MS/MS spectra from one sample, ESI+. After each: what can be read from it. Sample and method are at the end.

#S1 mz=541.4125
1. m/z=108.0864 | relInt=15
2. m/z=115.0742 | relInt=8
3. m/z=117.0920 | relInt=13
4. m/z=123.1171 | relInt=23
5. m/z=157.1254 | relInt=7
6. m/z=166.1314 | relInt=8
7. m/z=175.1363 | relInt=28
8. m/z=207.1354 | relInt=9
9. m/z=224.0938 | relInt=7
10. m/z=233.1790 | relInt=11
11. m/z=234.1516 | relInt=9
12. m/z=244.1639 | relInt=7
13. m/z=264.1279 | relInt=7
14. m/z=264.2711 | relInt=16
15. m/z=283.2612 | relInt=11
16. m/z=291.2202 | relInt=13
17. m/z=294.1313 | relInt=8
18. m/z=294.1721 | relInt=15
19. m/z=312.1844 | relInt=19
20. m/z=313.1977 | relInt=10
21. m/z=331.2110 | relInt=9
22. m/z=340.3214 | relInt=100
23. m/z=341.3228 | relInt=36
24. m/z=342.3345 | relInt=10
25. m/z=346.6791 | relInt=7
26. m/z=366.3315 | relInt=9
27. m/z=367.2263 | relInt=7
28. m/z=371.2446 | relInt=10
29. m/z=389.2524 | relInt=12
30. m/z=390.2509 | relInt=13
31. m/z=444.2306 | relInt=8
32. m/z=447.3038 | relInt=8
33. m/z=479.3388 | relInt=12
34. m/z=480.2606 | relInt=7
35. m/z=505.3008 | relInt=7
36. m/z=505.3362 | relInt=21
Fragments with one fitting formula: 123.1171 C9H15+, 117.0920 C6H13O2+. Elutes at 7.9 min.

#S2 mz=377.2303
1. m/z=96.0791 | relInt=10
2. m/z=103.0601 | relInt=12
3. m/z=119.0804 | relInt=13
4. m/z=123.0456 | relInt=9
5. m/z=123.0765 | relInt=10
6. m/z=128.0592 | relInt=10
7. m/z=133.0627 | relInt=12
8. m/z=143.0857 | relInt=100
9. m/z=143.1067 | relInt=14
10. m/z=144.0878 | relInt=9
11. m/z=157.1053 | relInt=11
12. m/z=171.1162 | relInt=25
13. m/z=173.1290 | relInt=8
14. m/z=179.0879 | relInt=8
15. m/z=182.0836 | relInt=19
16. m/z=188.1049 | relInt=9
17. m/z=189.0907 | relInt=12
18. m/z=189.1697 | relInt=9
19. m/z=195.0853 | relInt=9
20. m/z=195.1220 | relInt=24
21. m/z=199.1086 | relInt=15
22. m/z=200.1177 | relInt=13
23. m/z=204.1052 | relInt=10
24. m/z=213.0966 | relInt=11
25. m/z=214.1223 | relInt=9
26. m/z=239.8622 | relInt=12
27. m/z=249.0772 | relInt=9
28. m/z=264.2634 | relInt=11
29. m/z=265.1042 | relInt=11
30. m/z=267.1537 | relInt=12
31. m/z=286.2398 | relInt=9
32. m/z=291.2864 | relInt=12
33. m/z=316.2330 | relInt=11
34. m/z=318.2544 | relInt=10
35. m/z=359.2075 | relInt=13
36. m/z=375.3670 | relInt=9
Fragments with one fitting formula: 143.0857 C11H11+, 119.0804 C4H11N2O2+. Elutes at 8.0 min.

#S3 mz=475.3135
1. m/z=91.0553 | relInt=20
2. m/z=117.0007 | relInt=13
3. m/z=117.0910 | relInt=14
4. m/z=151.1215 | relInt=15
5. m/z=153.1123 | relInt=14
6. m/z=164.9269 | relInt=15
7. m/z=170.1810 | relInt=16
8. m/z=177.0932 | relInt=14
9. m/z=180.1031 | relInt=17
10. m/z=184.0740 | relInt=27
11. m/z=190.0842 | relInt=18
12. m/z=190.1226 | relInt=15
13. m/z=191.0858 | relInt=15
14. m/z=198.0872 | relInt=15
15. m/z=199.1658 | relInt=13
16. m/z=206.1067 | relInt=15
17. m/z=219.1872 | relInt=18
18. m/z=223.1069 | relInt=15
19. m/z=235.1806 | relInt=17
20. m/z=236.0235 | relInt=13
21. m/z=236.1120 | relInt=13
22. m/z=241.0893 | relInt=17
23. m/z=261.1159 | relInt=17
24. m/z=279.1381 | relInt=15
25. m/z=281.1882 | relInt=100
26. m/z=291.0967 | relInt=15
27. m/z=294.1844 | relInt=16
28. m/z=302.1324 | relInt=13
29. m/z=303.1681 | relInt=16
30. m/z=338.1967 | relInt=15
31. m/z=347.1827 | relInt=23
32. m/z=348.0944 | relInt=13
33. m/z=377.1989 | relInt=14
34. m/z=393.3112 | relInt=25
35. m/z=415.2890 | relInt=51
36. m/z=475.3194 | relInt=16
Fragments with one fitting formula: 91.0553 C7H7+. Possible markers: 91.0553 (benzyl or tropylium). Elutes at 8.0 min.

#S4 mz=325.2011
1. m/z=83.0506 | relInt=10
2. m/z=84.9618 | relInt=10
3. m/z=93.0316 | relInt=12
4. m/z=93.0712 | relInt=13 | id=C7H9+
5. m/z=97.0323 | relInt=9
6. m/z=98.9884 | relInt=9
7. m/z=105.0696 | relInt=10 | id=C8H9+
8. m/z=107.0502 | relInt=9 | id=C7H7O+
9. m/z=109.0265 | relInt=9
10. m/z=109.0846 | relInt=13
11. m/z=111.0433 | relInt=12 | id=C6H7O2+
12. m/z=115.0380 | relInt=11 | id=C5H7O3+
13. m/z=124.1062 | relInt=9
14. m/z=125.0624 | relInt=9
15. m/z=127.0780 | relInt=10
16. m/z=133.0981 | relInt=11
17. m/z=134.1057 | relInt=9
18. m/z=137.1034 | relInt=10
19. m/z=145.1074 | relInt=9
20. m/z=153.0284 | relInt=11
21. m/z=153.0553 | relInt=40 | id=C8H9O3+ (loss of C10H20O2)
22. m/z=163.1145 | relInt=9
23. m/z=176.0918 | relInt=10
24. m/z=177.1221 | relInt=10
25. m/z=181.0502 | relInt=9 | id=C9H9O4+ (loss of C9H20O)
26. m/z=181.1234 | relInt=29 | id=C11H17O2+ (loss of C7H12O3)
27. m/z=191.1048 | relInt=15
28. m/z=193.0830 | relInt=9
29. m/z=195.0658 | relInt=9 | id=C10H11O4+ (loss of C8H18O)
30. m/z=209.1179 | relInt=100 | id=C12H17O3+ (loss of C6H12O2)
31. m/z=210.1193 | relInt=14
32. m/z=211.1164 | relInt=14
33. m/z=219.1005 | relInt=11
34. m/z=220.0972 | relInt=9
35. m/z=237.1096 | relInt=30
36. m/z=295.0746 | relInt=11
Tentative composition C18H29O5+. Elutes at 6.6 min.

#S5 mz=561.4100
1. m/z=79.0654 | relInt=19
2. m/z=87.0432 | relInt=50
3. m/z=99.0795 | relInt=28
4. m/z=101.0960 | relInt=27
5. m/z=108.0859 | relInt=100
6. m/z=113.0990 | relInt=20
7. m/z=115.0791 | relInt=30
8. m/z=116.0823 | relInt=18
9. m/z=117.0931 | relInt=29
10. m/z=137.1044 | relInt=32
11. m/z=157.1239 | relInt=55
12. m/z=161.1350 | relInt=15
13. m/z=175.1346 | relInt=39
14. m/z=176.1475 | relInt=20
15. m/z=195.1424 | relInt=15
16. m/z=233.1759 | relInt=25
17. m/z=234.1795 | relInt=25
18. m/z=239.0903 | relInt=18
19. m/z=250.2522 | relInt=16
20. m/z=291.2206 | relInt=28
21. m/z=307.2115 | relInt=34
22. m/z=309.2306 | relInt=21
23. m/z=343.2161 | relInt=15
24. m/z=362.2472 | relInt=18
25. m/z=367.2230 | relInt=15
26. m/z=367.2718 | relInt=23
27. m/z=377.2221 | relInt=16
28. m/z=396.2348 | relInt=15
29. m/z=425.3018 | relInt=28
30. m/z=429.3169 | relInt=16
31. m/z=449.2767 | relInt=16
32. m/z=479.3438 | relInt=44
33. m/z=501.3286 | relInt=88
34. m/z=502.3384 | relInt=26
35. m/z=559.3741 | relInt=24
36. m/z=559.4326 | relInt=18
Mass differences fit C3H9N to 502.3384. Fragments with one fitting formula: 87.0432 C4H7O2+. Elutes at 8.1 min.

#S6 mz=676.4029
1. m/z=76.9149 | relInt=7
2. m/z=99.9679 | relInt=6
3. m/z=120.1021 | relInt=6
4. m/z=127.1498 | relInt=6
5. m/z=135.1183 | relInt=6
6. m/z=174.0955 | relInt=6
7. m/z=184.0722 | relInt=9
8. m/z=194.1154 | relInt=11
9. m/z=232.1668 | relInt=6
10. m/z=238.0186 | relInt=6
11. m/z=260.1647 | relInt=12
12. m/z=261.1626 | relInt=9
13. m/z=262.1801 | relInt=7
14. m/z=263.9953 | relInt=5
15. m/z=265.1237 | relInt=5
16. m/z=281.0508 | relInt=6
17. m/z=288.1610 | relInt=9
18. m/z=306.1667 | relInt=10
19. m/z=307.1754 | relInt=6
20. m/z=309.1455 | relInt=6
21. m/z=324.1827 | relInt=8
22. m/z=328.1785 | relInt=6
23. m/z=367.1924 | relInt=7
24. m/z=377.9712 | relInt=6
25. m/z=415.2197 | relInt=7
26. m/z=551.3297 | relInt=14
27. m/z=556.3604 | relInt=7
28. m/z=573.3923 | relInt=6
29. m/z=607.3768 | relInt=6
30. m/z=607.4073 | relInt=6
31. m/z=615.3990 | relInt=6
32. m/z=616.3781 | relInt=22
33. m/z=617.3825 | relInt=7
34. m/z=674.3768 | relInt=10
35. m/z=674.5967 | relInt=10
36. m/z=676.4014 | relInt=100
Mass differences fit C2H4O2 to 616.3781. Fragments with one fitting formula: 120.1021 C5H14NO2+. Elutes at 8.7 min.

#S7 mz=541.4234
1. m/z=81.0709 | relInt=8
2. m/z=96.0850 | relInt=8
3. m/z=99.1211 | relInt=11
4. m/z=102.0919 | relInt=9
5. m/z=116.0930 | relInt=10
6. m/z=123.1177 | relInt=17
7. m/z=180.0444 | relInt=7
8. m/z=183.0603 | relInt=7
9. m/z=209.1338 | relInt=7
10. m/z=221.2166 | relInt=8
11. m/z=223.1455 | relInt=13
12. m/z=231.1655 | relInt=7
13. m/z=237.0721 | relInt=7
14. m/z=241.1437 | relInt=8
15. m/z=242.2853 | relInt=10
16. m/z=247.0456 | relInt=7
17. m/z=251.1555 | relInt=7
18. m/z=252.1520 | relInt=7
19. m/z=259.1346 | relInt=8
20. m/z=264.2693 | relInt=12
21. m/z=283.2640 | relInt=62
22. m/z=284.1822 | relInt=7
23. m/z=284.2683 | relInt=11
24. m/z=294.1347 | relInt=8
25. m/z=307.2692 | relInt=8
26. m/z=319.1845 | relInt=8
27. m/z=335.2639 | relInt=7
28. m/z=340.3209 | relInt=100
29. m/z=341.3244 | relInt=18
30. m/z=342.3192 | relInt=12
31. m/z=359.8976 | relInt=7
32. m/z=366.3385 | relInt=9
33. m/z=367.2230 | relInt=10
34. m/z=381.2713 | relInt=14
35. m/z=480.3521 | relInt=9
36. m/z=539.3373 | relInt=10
Fragments with one fitting formula: 123.1177 C9H15+, 81.0709 C6H9+. Elutes at 8.0 min.

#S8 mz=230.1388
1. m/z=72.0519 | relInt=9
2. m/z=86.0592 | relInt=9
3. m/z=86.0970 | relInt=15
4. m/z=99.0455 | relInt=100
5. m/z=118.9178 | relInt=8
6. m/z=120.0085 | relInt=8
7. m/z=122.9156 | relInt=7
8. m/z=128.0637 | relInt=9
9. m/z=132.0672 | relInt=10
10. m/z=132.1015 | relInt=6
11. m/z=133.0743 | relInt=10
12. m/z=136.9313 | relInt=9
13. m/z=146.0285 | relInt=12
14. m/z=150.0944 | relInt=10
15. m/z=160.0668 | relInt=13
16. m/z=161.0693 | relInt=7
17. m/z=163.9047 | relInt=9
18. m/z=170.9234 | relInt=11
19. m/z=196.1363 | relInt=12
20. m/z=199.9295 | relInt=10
Tentative composition C11H20NO4+. Elutes at 3.5 min.

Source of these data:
Source given for the study: Homo sapiens
MS platform: maXis
Preparation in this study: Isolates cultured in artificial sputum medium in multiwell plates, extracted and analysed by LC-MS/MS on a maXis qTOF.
Medium: artificial sputum medium
Material: culture
Title: CF Strains ASM Media
MassIVE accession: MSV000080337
